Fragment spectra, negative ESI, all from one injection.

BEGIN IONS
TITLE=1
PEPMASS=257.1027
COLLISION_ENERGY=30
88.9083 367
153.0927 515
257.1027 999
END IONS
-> Composition C12H17O6-; not identified further. A better scan would help confirm this. The spectrum may be mixed. Retention 3.6 min.

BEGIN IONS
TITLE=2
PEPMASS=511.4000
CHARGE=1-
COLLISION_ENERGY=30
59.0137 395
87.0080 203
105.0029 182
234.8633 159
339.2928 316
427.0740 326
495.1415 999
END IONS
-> Ion formula probably C30H55O6-. A better scan would help confirm this. Retention 3.6 min.

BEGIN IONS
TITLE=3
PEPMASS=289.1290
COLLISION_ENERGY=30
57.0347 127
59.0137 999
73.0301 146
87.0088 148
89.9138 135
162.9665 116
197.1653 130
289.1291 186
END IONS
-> Ion formula probably C13H21O7-. The spectrum may be mixed. Retention 3.6 min.

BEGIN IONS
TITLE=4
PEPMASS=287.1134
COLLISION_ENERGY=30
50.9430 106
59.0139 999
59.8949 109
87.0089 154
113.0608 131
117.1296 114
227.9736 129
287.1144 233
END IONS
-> Ion formula probably C13H19O7-. Retention 3.6 min.

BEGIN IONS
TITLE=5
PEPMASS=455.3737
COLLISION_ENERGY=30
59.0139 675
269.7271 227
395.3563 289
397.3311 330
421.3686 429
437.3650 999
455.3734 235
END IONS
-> Composition C27H51O5-; not identified further. Retention 3.6 min.

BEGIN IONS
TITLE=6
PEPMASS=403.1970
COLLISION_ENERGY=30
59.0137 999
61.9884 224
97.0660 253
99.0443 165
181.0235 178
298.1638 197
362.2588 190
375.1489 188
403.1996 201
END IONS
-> Composition C19H31O9-; not identified further. A better scan would help confirm this. Retention 3.6 min.

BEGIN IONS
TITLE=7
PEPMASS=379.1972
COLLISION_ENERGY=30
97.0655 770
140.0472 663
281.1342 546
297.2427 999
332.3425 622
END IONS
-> Ion formula probably C17H31O9-. This ion alone may not settle the call. Retention 3.6 min.

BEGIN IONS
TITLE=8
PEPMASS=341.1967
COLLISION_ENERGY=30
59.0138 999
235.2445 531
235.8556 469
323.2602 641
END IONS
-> Ion formula probably C18H29O6-. Retention 3.6 min.

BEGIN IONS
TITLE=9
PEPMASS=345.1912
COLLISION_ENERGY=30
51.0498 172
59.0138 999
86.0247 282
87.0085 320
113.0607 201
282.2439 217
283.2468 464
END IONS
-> Composition C17H29O7-; not identified further. A better scan would help confirm this. The spectrum may be mixed. Retention 3.6 min.

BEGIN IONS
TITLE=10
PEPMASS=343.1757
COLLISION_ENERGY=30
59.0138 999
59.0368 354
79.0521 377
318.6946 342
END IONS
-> Composition C17H27O7-; not identified further. Retention 3.6 min.

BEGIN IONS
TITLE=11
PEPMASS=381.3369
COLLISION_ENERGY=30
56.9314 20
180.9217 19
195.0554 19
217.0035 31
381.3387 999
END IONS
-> Composition C24H45O3-; not identified further. A better scan would help confirm this. Retention 3.7 min.

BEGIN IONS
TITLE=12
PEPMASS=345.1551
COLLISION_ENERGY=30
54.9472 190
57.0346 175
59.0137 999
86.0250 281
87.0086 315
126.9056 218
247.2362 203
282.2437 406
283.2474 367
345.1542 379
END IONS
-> Composition C16H25O8-; not identified further. A better scan would help confirm this. The spectrum may be mixed. Retention 3.7 min.

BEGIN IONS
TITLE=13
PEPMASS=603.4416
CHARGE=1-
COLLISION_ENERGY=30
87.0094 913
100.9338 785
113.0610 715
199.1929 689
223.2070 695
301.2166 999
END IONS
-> Ion formula probably C40H59O4-. A better scan would help confirm this. Retention 3.7 min.

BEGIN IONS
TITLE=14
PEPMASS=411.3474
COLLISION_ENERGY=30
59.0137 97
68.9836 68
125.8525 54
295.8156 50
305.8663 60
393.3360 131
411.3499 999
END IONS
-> Ion formula probably C25H47O4-. Retention 3.7 min.

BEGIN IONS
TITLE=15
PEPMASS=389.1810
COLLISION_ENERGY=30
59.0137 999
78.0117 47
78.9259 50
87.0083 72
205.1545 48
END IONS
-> Ion formula probably C18H29O9-. The spectrum may be mixed. Retention 3.7 min.

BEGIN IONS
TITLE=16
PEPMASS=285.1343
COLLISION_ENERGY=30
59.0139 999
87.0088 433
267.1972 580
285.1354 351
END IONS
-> Ion formula probably C14H21O6-. The spectrum may be mixed. Retention 3.7 min.

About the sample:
Sample origin: Caenorhabditis elegans
Acquired on: Thermo Orbitrap ID-X Tribrid
Material: whole worms (day 1 adults)
Method: negative mode lipidomics, C18
Time: day 1 adult
Genotype: wild type
Medium: NGM plates with OP50, 51 mM NaCl
Run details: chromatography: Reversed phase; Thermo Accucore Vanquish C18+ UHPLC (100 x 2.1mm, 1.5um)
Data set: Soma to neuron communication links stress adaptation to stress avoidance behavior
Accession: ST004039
